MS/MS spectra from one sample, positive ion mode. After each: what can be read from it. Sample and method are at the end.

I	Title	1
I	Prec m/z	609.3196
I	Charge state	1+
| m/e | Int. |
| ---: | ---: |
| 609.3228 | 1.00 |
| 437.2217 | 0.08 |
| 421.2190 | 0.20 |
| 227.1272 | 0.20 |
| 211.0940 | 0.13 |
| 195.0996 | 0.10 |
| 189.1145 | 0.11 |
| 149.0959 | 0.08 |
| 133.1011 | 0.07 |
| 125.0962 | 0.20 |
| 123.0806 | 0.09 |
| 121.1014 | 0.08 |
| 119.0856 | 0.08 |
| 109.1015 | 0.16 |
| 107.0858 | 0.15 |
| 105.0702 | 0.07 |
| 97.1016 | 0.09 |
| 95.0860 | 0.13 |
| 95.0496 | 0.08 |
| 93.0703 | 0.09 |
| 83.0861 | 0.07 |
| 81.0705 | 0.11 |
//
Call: Small ions: 133.1011 C10H13+, 121.1014 C9H13+, 119.0856 C9H11+, 109.1015 C8H13+, 107.0858 C8H11+, 105.0702 C8H9+, 97.1016 C7H13+, 95.0860 C7H11+, 95.0496 C6H7O+, 93.0703 C7H9+, 83.0861 C6H11+, 81.0705 C6H9+. tR 5.1 min.

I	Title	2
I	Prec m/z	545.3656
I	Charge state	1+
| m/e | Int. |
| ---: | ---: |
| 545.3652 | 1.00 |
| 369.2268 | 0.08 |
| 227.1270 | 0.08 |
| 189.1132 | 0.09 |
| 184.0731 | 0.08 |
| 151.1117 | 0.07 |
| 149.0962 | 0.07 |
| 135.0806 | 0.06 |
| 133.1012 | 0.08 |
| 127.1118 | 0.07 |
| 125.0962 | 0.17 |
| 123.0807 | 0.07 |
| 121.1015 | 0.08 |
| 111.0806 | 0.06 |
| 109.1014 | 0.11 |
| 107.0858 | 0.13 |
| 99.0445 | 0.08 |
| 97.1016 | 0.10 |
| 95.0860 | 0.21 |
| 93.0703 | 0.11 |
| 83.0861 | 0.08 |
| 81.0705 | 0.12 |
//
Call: Small ions: 149.0962 C10H13O+, 133.1012 C10H13+, 127.1118 C8H15O+, 121.1015 C9H13+, 111.0806 C7H11O+, 109.1014 C8H13+, 107.0858 C8H11+, 99.0445 C5H7O2+, 97.1016 C7H13+, 95.0860 C7H11+, 93.0703 C7H9+, 83.0861 C6H11+, 81.0705 C6H9+. Tentative formulas, best first: C29H53O9+, score 0.12. tR 5.1 min.

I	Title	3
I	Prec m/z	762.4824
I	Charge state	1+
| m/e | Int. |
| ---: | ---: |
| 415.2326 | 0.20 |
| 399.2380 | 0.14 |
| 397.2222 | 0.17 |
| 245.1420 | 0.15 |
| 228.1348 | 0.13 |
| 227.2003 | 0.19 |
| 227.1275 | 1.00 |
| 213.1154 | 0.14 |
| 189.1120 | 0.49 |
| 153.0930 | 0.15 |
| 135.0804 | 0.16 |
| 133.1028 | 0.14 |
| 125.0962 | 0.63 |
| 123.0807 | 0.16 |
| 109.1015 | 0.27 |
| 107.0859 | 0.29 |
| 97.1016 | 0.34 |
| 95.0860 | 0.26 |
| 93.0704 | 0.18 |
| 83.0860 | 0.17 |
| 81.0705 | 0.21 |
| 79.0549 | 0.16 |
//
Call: Small ions: 109.1015 C8H13+, 107.0859 C8H11+, 97.1016 C7H13+, 95.0860 C7H11+, 93.0704 C7H9+, 83.0860 C6H11+, 81.0705 C6H9+, 79.0549 C6H7+. tR 5.1 min.

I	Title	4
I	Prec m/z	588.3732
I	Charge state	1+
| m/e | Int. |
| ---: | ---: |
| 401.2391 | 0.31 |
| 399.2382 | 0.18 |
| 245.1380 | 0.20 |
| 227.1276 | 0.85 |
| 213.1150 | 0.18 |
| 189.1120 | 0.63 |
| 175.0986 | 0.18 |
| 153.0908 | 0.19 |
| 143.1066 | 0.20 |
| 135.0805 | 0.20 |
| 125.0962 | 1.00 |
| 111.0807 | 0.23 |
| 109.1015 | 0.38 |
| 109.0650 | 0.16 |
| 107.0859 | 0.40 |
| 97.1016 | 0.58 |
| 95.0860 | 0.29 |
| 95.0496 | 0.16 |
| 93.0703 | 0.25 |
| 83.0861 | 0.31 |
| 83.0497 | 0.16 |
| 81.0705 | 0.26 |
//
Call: Likely formula C30H50O10 ([M+NH4]+, ion C30H54NO10+). A better scan would help confirm this. Confidence 0.74. tR 5.2 min.
Peaks: 401.2391: C17H37O10+ | 399.2382: C21H35O7+ | 245.1380: C12H21O5+ | 227.1276: C12H19O4+ | 213.1150: C14H15NO+• | 189.1120: C9H17O4+ | 175.0986: C11H13NO+• | 153.0908: C9H13O2+ | 143.1066: C8H15O2+ | 111.0807: C7H11O+ | 109.1015: C8H13+ | 109.0650: C7H9O+ | 107.0859: C8H11+ | 97.1016: C7H13+ | 95.0860: C7H11+ | 95.0496: C6H7O+ | 93.0703: C7H9+ | 83.0861: C6H11+ | 83.0497: C5H7O+ | 81.0705: C6H9+

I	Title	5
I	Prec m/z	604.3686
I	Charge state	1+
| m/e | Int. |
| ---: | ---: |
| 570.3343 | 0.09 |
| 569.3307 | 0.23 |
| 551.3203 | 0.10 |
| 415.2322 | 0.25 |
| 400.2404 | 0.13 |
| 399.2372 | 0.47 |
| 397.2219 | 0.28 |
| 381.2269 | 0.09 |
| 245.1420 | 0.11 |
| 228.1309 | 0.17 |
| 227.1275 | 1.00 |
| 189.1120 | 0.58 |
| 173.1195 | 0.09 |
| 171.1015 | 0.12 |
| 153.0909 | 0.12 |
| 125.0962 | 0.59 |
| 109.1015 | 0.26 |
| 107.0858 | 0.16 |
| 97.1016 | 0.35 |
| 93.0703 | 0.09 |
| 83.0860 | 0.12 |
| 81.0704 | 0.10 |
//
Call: Ion formula probably C30H54NO11+. tR 5.1 min.
Peaks: 569.3307: C30H49O10+ (H2O + NH3 lost) | 551.3203: C30H47O9+ (2 H2O + NH3 lost) | 415.2322: C21H35O8+ | 399.2372: C21H35O7+ | 397.2219: C21H33O7+ | 381.2269: C21H33O6+ | 245.1420: C15H19NO2+• | 227.1275: C12H19O4+ | 189.1120: C9H17O4+ | 171.1015: C9H15O3+ | 153.0909: C9H13O2+ | 109.1015: C8H13+ | 107.0858: C8H11+ | 97.1016: C7H13+ | 93.0703: C7H9+ | 83.0860: C6H11+ | 81.0704: C6H9+

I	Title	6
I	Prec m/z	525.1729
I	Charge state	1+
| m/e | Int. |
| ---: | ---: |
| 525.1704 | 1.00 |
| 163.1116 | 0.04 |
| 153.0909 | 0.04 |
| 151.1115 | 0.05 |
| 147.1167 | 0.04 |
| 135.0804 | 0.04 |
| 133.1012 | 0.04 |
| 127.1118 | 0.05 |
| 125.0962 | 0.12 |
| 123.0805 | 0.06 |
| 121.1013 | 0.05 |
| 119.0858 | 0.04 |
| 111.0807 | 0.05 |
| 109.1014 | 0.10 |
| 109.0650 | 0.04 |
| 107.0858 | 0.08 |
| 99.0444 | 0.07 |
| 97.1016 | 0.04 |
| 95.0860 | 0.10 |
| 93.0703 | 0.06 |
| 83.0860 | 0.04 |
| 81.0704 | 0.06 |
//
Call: Likely formula C26H30O10 ([M+Na]+, ion C26H30NaO10+). Another ion of the same compound would help confirm this. Confidence 0.73. tR 5.1 min.
Peaks: 525.1704: precursor | 163.1116: C11H15O+ | 153.0909: C9H13O2+ | 151.1115: C10H15O+ | 147.1167: C11H15+ | 133.1012: C10H13+ | 127.1118: C8H15O+ | 121.1013: C9H13+ | 119.0858: C9H11+ | 111.0807: C7H11O+ | 109.1014: C8H13+ | 109.0650: C7H9O+ | 107.0858: C8H11+ | 99.0444: C5H7O2+ | 97.1016: C7H13+ | 95.0860: C7H11+ | 93.0703: C7H9+ | 83.0860: C6H11+ | 81.0704: C6H9+

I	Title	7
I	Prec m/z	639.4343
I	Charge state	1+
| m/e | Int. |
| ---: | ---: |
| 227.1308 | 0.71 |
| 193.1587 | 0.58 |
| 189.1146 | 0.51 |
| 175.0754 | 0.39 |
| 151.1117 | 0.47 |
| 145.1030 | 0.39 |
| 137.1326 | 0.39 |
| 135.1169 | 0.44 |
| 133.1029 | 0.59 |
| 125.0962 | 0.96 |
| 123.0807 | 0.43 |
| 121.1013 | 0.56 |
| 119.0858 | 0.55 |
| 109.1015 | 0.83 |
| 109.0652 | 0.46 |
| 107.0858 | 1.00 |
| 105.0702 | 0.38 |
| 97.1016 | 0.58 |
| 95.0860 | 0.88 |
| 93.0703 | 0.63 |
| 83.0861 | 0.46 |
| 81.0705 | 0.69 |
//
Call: Small ions: 137.1326 C10H17+, 135.1169 C10H15+, 121.1013 C9H13+, 119.0858 C9H11+, 109.1015 C8H13+, 109.0652 C7H9O+, 107.0858 C8H11+, 105.0702 C8H9+, 97.1016 C7H13+, 95.0860 C7H11+, 93.0703 C7H9+, 83.0861 C6H11+, 81.0705 C6H9+. Tentative formulas, best first: C31H64N2O9P+, score 0.19. tR 5.2 min.

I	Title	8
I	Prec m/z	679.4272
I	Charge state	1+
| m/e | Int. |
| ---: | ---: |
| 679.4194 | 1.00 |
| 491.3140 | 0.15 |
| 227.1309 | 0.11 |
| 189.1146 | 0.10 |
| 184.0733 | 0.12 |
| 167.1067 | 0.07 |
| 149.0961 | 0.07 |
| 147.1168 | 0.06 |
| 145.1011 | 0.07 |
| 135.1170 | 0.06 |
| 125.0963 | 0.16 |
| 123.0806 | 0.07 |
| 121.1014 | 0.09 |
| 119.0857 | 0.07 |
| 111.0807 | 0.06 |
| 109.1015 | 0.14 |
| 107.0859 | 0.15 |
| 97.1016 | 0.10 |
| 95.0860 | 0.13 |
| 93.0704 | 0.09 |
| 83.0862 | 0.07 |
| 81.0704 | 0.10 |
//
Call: Small ions: 147.1168 C11H15+, 145.1011 C11H13+, 135.1170 C10H15+, 121.1014 C9H13+, 119.0857 C9H11+, 111.0807 C7H11O+, 109.1015 C8H13+, 107.0859 C8H11+, 97.1016 C7H13+, 95.0860 C7H11+, 93.0704 C7H9+, 83.0862 C6H11+, 81.0704 C6H9+. tR 5.1 min.

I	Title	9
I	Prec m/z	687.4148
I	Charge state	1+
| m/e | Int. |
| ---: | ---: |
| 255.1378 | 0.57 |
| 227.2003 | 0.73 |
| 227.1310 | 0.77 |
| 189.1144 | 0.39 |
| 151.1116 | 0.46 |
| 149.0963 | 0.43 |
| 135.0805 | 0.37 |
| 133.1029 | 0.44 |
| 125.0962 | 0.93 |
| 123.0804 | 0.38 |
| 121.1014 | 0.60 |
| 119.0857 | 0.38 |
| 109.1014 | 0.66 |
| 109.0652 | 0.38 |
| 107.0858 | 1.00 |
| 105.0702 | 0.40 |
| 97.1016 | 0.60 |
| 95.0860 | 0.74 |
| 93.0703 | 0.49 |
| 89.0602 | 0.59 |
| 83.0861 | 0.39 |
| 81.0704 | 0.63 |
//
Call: Small ions: 149.0963 C10H13O+, 121.1014 C9H13+, 119.0857 C9H11+, 109.1014 C8H13+, 109.0652 C7H9O+, 107.0858 C8H11+, 105.0702 C8H9+, 97.1016 C7H13+, 95.0860 C7H11+, 93.0703 C7H9+, 89.0602 C4H9O2+, 83.0861 C6H11+, 81.0704 C6H9+. Often a marker: 89.0602 (polyethylene glycol unit); isomers are possible. tR 5.2 min.

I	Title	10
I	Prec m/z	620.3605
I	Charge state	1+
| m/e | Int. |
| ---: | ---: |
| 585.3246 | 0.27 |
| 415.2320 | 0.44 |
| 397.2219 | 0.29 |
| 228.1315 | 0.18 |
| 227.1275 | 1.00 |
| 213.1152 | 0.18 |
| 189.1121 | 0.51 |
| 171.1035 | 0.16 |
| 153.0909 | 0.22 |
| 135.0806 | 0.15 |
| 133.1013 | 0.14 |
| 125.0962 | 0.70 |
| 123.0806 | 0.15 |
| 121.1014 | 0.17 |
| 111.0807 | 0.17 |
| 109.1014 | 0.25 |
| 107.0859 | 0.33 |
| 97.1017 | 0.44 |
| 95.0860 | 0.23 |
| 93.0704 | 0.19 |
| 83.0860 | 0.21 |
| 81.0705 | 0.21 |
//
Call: Ion formula probably C30H54NO12+. tR 5.1 min.
Peaks: 585.3246: C30H49O11+ (H2O + NH3 lost) | 415.2320: C21H35O8+ | 397.2219: C21H33O7+ | 227.1275: C12H19O4+ | 213.1152: C14H15NO+• | 189.1121: C9H17O4+ | 171.1035: C12H13N+• | 153.0909: C9H13O2+ | 133.1013: C10H13+ | 121.1014: C9H13+ | 111.0807: C7H11O+ | 109.1014: C8H13+ | 107.0859: C8H11+ | 97.1017: C7H13+ | 95.0860: C7H11+ | 93.0704: C7H9+ | 83.0860: C6H11+ | 81.0705: C6H9+

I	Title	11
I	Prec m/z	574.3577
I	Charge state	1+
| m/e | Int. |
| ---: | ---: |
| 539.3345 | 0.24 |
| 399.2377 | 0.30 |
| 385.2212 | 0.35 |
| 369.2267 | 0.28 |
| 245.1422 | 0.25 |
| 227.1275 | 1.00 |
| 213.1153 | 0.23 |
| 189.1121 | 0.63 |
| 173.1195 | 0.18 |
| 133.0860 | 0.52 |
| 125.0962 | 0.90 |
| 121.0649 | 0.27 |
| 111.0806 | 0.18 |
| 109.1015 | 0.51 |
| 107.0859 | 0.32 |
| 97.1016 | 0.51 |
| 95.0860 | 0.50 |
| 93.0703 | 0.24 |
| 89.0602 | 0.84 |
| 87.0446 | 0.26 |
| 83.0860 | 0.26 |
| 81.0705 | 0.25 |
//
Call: Ion formula probably C29H52NO10+. Another ion of the same compound would help confirm this. Confidence 0.64. tR 5.2 min.
Peaks: 399.2377: C21H35O7+ | 385.2212: C20H33O7+ | 369.2267: C20H33O6+ | 245.1422: C15H19NO2+• | 227.1275: C12H19O4+ | 213.1153: C14H15NO+• | 189.1121: C9H17O4+ | 173.1195: C12H15N+• | 133.0860: C6H13O3+ | 121.0649: C8H9O+ | 111.0806: C7H11O+ | 109.1015: C8H13+ | 107.0859: C8H11+ | 97.1016: C7H13+ | 95.0860: C7H11+ | 93.0703: C7H9+ | 89.0602: C4H9O2+ | 87.0446: C4H7O2+ | 83.0860: C6H11+ | 81.0705: C6H9+

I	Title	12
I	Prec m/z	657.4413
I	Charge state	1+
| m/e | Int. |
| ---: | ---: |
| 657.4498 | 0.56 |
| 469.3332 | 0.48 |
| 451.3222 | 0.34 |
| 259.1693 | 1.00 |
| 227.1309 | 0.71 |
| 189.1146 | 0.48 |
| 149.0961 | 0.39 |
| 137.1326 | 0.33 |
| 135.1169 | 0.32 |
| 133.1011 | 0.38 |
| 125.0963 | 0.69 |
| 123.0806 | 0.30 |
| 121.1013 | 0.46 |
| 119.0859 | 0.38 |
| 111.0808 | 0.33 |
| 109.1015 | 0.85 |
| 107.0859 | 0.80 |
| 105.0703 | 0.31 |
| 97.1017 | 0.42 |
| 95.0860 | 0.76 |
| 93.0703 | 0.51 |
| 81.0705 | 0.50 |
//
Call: Small ions: 149.0961 C10H13O+, 137.1326 C10H17+, 135.1169 C10H15+, 133.1011 C10H13+, 121.1013 C9H13+, 119.0859 C9H11+, 111.0808 C7H11O+, 109.1015 C8H13+, 107.0859 C8H11+, 105.0703 C8H9+, 97.1017 C7H13+, 95.0860 C7H11+, 93.0703 C7H9+, 81.0705 C6H9+. tR 5.2 min.

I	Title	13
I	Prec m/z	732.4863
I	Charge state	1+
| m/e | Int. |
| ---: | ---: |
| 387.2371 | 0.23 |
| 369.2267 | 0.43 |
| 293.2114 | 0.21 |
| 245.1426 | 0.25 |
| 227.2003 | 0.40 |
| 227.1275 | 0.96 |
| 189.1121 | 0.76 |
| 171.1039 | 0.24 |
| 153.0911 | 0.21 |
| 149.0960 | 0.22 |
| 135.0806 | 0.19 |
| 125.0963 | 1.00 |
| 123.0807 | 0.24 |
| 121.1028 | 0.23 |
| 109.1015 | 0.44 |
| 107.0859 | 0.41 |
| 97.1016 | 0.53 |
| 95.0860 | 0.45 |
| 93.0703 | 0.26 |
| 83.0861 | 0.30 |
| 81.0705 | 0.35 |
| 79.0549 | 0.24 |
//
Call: Small ions: 109.1015 C8H13+, 107.0859 C8H11+, 97.1016 C7H13+, 95.0860 C7H11+, 93.0703 C7H9+, 83.0861 C6H11+, 81.0705 C6H9+, 79.0549 C6H7+. Tentative formulas, best first: C38H70NO12+, score 0.11. tR 5.2 min.

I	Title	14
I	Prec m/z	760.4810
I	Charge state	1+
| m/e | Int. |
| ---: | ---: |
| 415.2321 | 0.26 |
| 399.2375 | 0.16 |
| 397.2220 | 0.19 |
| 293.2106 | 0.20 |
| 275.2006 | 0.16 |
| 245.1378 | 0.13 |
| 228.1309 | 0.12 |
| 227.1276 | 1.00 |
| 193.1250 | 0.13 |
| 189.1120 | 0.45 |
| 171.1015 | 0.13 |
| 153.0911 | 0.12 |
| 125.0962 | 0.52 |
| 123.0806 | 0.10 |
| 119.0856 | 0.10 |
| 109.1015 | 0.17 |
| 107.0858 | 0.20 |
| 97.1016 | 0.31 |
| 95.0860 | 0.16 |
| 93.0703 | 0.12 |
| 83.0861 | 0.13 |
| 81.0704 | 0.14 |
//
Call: Likely formula C39H66O13 ([M+NH4]+, ion C39H70NO13+). A better scan would help confirm this. Confidence 0.73. tR 5.2 min.
Peaks: 415.2321: C21H35O8+ | 399.2375: C21H35O7+ | 397.2220: C21H33O7+ | 293.2106: C18H29O3+ | 275.2006: C18H27O2+ | 245.1378: C12H21O5+ | 227.1276: C12H19O4+ | 189.1120: C9H17O4+ | 171.1015: C9H15O3+ | 153.0911: C9H13O2+ | 119.0856: C9H11+ | 109.1015: C8H13+ | 107.0858: C8H11+ | 97.1016: C7H13+ | 95.0860: C7H11+ | 93.0703: C7H9+ | 83.0861: C6H11+ | 81.0704: C6H9+

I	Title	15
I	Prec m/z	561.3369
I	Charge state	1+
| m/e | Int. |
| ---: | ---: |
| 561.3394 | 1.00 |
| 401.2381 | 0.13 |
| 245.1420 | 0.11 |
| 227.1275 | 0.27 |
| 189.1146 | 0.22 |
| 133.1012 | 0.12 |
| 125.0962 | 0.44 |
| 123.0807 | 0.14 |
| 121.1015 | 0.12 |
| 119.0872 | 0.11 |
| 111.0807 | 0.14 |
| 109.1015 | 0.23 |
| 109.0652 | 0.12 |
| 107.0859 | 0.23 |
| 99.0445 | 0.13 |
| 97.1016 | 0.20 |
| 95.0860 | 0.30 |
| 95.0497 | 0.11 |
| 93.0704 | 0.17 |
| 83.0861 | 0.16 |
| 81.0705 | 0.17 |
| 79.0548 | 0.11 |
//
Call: Small ions: 133.1012 C10H13+, 121.1015 C9H13+, 111.0807 C7H11O+, 109.1015 C8H13+, 109.0652 C7H9O+, 107.0859 C8H11+, 99.0445 C5H7O2+, 97.1016 C7H13+, 95.0860 C7H11+, 95.0497 C6H7O+, 93.0704 C7H9+, 83.0861 C6H11+, 81.0705 C6H9+, 79.0548 C6H7+. Tentative formulas, best first: C27H49N2O10+, score 0.15. tR 5.1 min.

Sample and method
Species: Homo sapiens
MS platform: Q Exactive
Preparation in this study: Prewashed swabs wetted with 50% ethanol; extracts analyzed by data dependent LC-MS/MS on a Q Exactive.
Extract: 50% ethanol swab
Material: skin and surface swab
Dataset: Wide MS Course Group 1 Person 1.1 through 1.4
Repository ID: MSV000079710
